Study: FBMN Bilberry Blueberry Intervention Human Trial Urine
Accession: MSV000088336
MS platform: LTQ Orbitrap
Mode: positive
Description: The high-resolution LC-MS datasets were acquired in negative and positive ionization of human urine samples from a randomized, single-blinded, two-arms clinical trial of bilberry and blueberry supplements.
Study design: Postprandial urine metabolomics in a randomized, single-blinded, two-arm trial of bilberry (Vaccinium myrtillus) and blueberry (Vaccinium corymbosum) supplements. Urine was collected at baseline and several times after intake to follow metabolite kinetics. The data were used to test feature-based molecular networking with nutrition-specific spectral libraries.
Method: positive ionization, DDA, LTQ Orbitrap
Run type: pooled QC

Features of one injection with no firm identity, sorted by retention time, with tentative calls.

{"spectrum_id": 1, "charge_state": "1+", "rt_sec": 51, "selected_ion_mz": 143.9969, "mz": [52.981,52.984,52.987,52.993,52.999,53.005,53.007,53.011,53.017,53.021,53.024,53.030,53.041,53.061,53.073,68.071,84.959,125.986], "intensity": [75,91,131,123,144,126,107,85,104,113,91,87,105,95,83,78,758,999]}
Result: Precursor loses H2O to 125.986.

{"spectrum_id": 2, "charge_state": "1+", "rt_sec": 175, "selected_ion_mz": 423.1623, "mz": [143.032,151.073,173.068,189.066,189.117,189.193,189.216,189.234,200.969,207.912,247.130,263.140,307.675,312.832,341.365,341.391,341.423,343.692], "intensity": [52,319,29,38,37,48,54,31,46,29,999,50,48,34,90,76,61,54], "ann": ["C4H8NaO4+","C7H12NaO2+","","","","","","","","","C13H20NaO3+","","","","","","",""]}
Result: Ion formula probably C19H28NaO9+.

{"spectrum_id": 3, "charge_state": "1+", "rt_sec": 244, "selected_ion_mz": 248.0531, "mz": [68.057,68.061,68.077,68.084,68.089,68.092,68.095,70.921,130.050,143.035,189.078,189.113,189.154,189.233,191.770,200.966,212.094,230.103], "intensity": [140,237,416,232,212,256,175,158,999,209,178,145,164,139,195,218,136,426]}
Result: Ion formula probably C10H11NNaO5+. Another ion of the same compound would help confirm this. Some main peaks are unassigned, so the spectrum may be mixed.

{"spectrum_id": 4, "charge_state": "1+", "rt_sec": 295, "selected_ion_mz": 332.2181, "mz": [151.075,152.078,173.128,189.029,189.102,189.158,189.196,189.222,189.233,190.919,190.991,200.966,201.123,207.910,255.112,263.137,287.082,314.208], "intensity": [93,60,224,89,97,78,65,56,61,83,373,72,999,55,132,69,87,231], "ann": ["C9H11O2+","","C8H17N2O2+","","","","C10H25N2O+","","","","","","C9H17N2O3+","","","","",""]}
Result: Ion formula probably C15H30N3O5+.
Ranked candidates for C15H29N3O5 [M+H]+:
- Ser-Leu-Leu, CC(C)CC(NC(=O)C(CC(C)C)NC(=O)C(N)CO)C(=O)O 0.13
- Thr-Val-Leu, CC(C)CC(NC(=O)C(NC(=O)C(N)C(C)O)C(C)C)C(=O)O 0.13
- Ser-Ile-Ile, CCC(C)C(NC(=O)C(NC(=O)C(N)CO)C(C)CC)C(=O)O 0.07
- Ser-Ile-Leu, CCC(C)C(NC(=O)C(N)CO)C(=O)NC(CC(C)C)C(=O)O 0.05
- something else 0.62

{"spectrum_id": 5, "charge_state": "1+", "rt_sec": 360, "selected_ion_mz": 388.1604, "mz": [143.030,177.091,189.060,189.073,189.109,189.169,189.242,195.101,200.964,201.091,219.101,263.133,317.100,335.112,341.293,341.406,353.123,371.133], "intensity": [176,999,184,115,162,163,148,849,169,215,236,169,183,254,121,491,240,314], "ann": ["","C11H13O2+","","","","","","C11H15O3+","","C13H13O2+","C13H15O3+","","C17H17O6+ loss of H9NO3","C17H19O7+ loss of 2 H2O + NH3","","","C17H21O8+ loss of H2O + NH3","C17H23O9+ loss of NH3"]}
Result: Ion formula probably C17H26NO9+. Class: Organooxygen compounds.
